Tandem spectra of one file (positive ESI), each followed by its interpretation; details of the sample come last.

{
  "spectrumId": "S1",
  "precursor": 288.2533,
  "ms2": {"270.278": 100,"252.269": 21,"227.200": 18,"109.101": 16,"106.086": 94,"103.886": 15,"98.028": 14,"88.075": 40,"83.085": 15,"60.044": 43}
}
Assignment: The ion is C16H34NO3+. The spectrum may be mixed. Retention 2.6 min. Collision energy 30.
Peak formulas, by exact mass: m/z 227.200 C14H27O2+ loss of C2H7NO; m/z 109.101 C8H13+ loss of C8H21NO3; m/z 106.086 C4H12NO2+ loss of C12H22O; m/z 88.075 C4H10NO+; m/z 83.085 C6H11+; m/z 60.044 C2H6NO+

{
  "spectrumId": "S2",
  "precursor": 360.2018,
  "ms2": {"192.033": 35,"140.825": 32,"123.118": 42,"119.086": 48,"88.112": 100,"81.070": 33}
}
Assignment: Best ion formula, uncertain: C17H30NO7+. Another ion of the same compound would help confirm this. The spectrum may be mixed. Retention 2.6 min. Collision energy 30.
Peak formulas, by exact mass: m/z 119.086 C9H11+; m/z 88.112 C5H14N+; m/z 81.070 C6H9+

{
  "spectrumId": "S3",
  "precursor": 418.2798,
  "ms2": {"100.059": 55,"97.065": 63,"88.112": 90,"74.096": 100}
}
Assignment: The ion is C21H40NO7+. This scan alone may not settle the call. The spectrum may be mixed. Retention 2.6 min. Collision energy 30.
Peak formulas, by exact mass: m/z 97.065 C6H9O+; m/z 88.112 C5H14N+; m/z 74.096 C4H12N+

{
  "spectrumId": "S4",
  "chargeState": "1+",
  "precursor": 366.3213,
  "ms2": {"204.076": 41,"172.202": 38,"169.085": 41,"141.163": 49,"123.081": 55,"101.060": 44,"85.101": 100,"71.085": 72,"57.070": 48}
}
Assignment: Best ion formula, uncertain: C19H44NO5+. Another ion of the same compound would help confirm this. The spectrum may be mixed. Retention 2.6 min. Collision energy 30.
Peak formulas, by exact mass: m/z 141.163 C10H21+; m/z 123.081 C8H11O+; m/z 101.060 C5H9O2+; m/z 85.101 C6H13+; m/z 71.085 C5H11+; m/z 57.070 C4H9+

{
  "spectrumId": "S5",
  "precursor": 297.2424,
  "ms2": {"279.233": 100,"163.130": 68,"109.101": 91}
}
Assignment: Likely formula C18H32O3 ([M+H]+, ion C18H33O3+). The spectrum may be mixed. Retention 2.6 min. Collision energy 30.

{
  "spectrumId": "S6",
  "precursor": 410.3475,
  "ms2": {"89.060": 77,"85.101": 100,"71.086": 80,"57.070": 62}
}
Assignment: Likely formula C21H44O6 ([M+NH4]+, ion C21H48NO6+). Likely class: Organooxygen compounds. The spectrum may be mixed. Retention 2.6 min. Collision energy 30.
Ranked candidates for C21H44O6 [M+NH4]+: 2-[2-[2-[2-(2-undecoxyethoxy)ethoxy]ethoxy]ethoxy]ethanol, CCCCCCCCCCCOCCOCCOCCOCCOCCO: 0.30; CCC(C)CCCCCCCOCCOCCOCCOCCOCCO: 0.05; something else: 0.65
Peak formulas, by exact mass: m/z 85.101 C6H13+; m/z 71.086 C5H11+; m/z 57.070 C4H9+

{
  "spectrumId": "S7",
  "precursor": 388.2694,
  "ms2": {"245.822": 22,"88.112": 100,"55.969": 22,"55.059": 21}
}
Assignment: Best ion formula, uncertain: C20H38NO6+. This scan alone may not settle the call. The spectrum may be mixed. Retention 2.6 min. Collision energy 30.
Peak formulas, by exact mass: m/z 88.112 C5H14N+

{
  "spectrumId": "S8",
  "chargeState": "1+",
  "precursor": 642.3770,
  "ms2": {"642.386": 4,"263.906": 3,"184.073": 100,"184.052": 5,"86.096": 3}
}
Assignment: Best ion formula, uncertain: C33H57NO9P+. This scan alone may not settle the call. Retention 2.6 min. Collision energy 30.
Peak formulas, by exact mass: m/z 184.073 C5H15NO4P+

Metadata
MS platform: Thermo Orbitrap ID-X Tribrid
Method: positive mode lipidomics, C18
Run type: pooled QC
Run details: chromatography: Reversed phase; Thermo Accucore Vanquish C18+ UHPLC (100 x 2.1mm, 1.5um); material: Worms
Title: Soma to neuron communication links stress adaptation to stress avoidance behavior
